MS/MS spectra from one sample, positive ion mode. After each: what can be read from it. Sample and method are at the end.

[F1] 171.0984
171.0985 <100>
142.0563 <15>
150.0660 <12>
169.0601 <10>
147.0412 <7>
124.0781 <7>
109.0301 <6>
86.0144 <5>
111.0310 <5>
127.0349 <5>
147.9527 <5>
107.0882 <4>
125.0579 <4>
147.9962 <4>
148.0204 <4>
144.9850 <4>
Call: Ion formula probably C7H16NaO3+. This scan alone may not settle the call. Retention time: 1.8 min.

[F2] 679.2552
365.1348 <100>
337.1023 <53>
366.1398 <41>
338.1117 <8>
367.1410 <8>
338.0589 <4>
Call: Formula candidates: C28H43N2O17+ (81% of fragment height). Retention time: 1.3 min.

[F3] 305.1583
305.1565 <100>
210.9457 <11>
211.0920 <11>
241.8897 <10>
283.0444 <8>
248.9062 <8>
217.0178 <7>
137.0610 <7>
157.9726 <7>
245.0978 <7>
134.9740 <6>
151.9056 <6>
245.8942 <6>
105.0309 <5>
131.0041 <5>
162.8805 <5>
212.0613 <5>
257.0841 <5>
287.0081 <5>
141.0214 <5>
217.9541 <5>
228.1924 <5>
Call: Ion formula probably C12H26NaO7+. This ion alone may not settle the call. Retention time: 1.7 min.

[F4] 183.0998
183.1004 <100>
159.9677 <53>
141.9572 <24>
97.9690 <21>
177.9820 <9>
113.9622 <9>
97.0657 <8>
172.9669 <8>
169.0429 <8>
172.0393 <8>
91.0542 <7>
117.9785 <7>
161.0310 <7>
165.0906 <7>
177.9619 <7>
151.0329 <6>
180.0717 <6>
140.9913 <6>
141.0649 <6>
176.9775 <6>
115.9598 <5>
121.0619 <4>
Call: Likely inorganic or metal-containing ion. This scan alone may not settle the call. Retention time: 0.9 min.

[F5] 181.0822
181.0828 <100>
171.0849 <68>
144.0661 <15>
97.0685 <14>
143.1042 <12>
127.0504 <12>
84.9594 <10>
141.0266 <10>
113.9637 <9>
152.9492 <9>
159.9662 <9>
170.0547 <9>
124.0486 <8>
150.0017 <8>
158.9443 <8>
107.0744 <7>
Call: Ion formula probably C8H14NaO3+. This ion alone may not settle the call. Retention time: 1.0 min.

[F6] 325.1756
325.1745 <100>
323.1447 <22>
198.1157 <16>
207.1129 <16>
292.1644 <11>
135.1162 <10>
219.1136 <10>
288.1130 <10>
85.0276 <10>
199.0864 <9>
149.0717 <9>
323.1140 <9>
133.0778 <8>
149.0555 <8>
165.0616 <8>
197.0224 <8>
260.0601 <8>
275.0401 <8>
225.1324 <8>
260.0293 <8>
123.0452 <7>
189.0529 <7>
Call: By mass alone: 135.1162 C10H15+, 85.0276 C4H5O2+. Retention time: 1.8 min.

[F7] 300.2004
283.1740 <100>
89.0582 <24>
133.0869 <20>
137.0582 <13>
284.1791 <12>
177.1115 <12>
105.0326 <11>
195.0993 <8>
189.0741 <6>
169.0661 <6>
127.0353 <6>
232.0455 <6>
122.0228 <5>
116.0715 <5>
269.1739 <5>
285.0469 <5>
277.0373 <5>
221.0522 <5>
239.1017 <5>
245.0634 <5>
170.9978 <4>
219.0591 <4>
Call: Tentatively Hexaethylene glycol, OCCOCCOCCOCCOCCOCCO (C12H26O7, [M+NH4]+). This scan alone may not settle the call. Retention time: 1.8 min.
Possible structures for C12H26O7 [M+NH4]+ (probability): Hexaethylene glycol, OCCOCCOCCOCCOCCOCCO, p=0.54; something else, p=0.46
Peak assignments: m/z 283.1740 C12H27O7+ (loss of NH3); m/z 105.0326 C7H5O+

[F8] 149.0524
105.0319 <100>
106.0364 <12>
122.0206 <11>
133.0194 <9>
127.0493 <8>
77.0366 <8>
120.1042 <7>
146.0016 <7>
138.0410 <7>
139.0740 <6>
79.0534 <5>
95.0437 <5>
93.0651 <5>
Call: No annotation. Retention time: 1.4 min.

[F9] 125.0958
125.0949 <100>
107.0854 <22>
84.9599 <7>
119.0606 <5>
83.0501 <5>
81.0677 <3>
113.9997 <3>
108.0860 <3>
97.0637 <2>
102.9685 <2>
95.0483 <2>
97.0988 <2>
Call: Composition C8H13O+; not identified further. This scan alone may not settle the call. Retention time: 1.0 min.

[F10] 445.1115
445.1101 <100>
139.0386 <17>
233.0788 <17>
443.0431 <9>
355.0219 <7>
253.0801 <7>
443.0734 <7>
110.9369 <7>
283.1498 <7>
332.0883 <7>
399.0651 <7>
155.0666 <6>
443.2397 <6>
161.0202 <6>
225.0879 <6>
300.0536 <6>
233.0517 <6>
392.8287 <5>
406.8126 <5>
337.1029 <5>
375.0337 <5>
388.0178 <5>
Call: Ion formula probably C20H22NaO10+. This ion alone may not settle the call. Retention time: 1.6 min.

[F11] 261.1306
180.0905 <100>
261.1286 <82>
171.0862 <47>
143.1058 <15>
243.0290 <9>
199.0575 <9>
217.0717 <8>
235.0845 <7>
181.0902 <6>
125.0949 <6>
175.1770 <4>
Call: Ion formula probably C10H22NaO6+. This ion alone may not settle the call. Retention time: 1.0 min.

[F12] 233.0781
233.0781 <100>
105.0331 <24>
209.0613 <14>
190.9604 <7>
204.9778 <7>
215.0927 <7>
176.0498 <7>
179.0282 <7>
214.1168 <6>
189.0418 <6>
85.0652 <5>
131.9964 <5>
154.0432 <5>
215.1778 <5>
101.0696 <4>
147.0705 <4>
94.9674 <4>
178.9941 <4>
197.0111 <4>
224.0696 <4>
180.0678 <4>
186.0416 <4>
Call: Ion formula probably C11H14NaO4+. Retention time: 0.5 min.

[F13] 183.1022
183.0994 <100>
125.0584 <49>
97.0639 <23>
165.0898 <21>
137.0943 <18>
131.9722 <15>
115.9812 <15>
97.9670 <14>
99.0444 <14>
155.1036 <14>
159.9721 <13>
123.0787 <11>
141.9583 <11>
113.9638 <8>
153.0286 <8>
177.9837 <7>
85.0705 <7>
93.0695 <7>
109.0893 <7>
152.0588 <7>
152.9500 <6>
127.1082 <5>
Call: Formula candidates: C10H15O3+ (32% of fragment height). If right, neutral C10H14O3, [M+H]+. If C10H15O3+: fragments: 165.0898 C10H13O2+, 125.0584 C7H9O2+, 99.0444 C5H7O2+, 97.0639 C6H9O+, 93.0695 C7H9+. Retention time: 1.6 min.

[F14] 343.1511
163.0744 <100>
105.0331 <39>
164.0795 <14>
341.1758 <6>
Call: No confident match or formula. Retention time: 1.5 min.

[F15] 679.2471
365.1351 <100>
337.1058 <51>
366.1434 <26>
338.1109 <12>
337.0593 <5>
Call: Ion formula probably C35H35N8O5S+. This scan alone may not settle the call. Retention time: 0.9 min.
Possible structures for C35H34N8O5S [M+H]+ (probability): [C-]#[N+]C(=Cc1cc2c(s1)-c1ccc(N(C)CCOC(=O)NCc3ccc(COc4nc(N)nc5nc[nH]c45)cc3)cc1C2(C)C)C(=O)OC, p=0.16; COC(=O)C(C#N)=Cc1cc2c(s1)-c1ccc(N(C)CCOC(=O)NCc3ccc(COc4nc(N)nc5nc[nH]c45)cc3)cc1C2(C)C, p=0.09; something else, p=0.75

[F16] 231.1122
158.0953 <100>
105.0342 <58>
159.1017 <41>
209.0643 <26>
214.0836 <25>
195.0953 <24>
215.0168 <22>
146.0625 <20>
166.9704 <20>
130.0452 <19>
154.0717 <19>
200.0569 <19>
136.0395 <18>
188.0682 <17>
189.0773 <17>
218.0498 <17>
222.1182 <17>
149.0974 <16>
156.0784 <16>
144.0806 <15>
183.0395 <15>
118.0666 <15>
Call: By mass alone: 159.1017 C8H15O3+, 158.0953 C11H12N+, 144.0806 C10H10N+. Retention time: 1.8 min.

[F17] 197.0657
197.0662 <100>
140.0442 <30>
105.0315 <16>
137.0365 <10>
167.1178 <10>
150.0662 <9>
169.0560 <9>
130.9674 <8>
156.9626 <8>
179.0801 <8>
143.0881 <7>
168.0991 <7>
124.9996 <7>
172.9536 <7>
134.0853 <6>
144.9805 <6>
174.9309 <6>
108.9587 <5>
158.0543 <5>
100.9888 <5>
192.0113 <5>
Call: Composition C7H9N4O3+; not identified further. This scan alone may not settle the call. Retention time: 0.9 min.

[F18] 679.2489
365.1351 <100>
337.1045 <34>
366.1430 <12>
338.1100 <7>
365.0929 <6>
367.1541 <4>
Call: Formula candidates: C35H39N2O12+ (76% of fragment height). Retention time: 1.7 min.

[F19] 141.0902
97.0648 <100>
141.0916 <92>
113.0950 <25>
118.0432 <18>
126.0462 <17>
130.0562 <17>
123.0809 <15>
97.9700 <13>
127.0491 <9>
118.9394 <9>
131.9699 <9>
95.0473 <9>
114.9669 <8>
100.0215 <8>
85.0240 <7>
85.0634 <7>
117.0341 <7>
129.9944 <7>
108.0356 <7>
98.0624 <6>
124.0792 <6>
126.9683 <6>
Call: Composition C8H13O2+; not identified further. This scan alone may not settle the call. Retention time: 1.1 min.
Peak assignments: m/z 141.0916 C8H13O2+ (precursor); m/z 123.0809 C8H11O+ (loss of H2O); m/z 113.0950 C7H13O+ (loss of CO); m/z 97.0648 C6H9O+ (loss of C2H4O)

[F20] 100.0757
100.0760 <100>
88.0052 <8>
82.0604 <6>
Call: Ion formula probably C5H10NO+. This scan alone may not settle the call. Retention time: 0.5 min.

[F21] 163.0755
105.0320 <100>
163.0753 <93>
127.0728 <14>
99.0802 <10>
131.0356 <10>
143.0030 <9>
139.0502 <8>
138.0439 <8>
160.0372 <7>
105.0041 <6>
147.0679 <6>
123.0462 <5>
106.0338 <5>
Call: Ion formula probably C10H11O2+. Some main peaks are unassigned, so the spectrum may be mixed. Retention time: 0.8 min.

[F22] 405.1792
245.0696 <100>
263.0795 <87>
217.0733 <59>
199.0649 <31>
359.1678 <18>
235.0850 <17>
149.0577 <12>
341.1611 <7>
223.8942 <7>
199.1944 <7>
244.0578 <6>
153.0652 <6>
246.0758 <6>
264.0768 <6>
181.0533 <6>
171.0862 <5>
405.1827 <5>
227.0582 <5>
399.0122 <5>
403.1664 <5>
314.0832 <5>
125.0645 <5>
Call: Ion formula probably C24H25N2O4+. This scan alone may not settle the call. Retention time: 1.0 min.
Peak assignments: m/z 405.1827 C24H25N2O4+ (precursor); m/z 263.0795 C16H11N2O2+; m/z 245.0696 C16H9N2O+; m/z 235.0850 C15H11N2O+; m/z 217.0733 C12H11NO3+•; m/z 153.0652 C7H9N2O2+

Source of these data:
Species: Homo sapiens
Mass spectrometer: maXis
Study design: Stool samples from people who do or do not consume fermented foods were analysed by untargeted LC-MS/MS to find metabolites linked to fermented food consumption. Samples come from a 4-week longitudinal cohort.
Material: feces
Project: Danone fermentation study
